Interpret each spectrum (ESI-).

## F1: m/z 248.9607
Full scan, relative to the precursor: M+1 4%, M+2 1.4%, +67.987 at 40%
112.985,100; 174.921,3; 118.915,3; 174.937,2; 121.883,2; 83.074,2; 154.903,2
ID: Probably not a sample metabolite as such: salt cluster ion, C4H4O8Na3-. A better scan would help confirm this. It comes off at 8.9 min.

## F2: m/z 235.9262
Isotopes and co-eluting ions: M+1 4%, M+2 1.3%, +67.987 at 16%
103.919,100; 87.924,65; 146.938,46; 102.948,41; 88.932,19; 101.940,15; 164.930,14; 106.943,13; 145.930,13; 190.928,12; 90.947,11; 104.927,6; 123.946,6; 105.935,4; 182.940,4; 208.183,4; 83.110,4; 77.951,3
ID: Reads as inorganic or metal-containing ion. It comes off at 9.1 min.

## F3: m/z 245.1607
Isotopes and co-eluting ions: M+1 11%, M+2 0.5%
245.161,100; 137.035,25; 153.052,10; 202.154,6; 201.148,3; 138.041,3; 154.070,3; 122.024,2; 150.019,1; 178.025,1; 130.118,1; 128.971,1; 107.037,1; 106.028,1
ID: Precursor loses HNCO to 202.154. It comes off at 9.5 min.

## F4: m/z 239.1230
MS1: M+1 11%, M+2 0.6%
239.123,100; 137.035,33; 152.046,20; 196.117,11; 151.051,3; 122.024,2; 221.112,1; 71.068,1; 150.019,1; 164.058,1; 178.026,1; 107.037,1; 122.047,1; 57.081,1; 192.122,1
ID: Precursor loses HNCO to 196.117. It comes off at 9.6 min.

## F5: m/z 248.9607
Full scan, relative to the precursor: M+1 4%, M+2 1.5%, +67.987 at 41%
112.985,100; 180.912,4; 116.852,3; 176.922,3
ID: Reads as inorganic or metal-containing ion. It comes off at 9.6 min.

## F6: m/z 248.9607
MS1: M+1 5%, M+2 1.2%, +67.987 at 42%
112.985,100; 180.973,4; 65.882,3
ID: Reads as inorganic or metal-containing ion. It comes off at 9.8 min.

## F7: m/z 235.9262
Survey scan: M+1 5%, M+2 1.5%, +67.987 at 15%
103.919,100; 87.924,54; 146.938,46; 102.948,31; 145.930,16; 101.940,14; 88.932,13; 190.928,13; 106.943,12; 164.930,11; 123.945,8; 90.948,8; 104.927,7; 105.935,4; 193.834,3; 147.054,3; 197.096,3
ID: Reads as inorganic or metal-containing ion. It comes off at 9.8 min.

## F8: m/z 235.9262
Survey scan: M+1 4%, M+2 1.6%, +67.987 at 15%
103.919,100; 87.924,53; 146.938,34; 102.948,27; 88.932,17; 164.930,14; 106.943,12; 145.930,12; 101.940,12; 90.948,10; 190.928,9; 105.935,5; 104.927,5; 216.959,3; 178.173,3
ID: Reads as inorganic or metal-containing ion. It comes off at 10.0 min.

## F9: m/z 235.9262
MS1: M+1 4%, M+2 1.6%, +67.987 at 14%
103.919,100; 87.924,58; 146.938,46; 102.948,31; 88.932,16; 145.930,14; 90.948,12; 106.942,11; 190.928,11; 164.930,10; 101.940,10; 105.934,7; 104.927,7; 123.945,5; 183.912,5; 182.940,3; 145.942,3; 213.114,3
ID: Reads as inorganic or metal-containing ion. It comes off at 10.5 min.

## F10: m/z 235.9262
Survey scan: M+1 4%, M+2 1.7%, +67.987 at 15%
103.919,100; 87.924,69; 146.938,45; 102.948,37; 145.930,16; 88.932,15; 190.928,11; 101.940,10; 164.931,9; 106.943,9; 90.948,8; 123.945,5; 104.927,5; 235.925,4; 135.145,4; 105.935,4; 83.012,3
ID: Reads as inorganic or metal-containing ion. It comes off at 10.7 min.

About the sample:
Source: Homo sapiens
Instrument: Thermo Q Exactive HF hybrid Orbitrap
Preparation in this study: Stool homogenized in methanol with deuterated SCFA internal standards, derivatized, reversed-phase C18 (BEH, 1.7 um) LC, Q Exactive HF negative mode targeted PRM, quantified against a null-matrix standard curve.
Time: mid-childhood
Method: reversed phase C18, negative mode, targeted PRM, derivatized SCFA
Material: stool
Clinical group: no peanut allergy
Run details: treatment: control_mid-childhood
Data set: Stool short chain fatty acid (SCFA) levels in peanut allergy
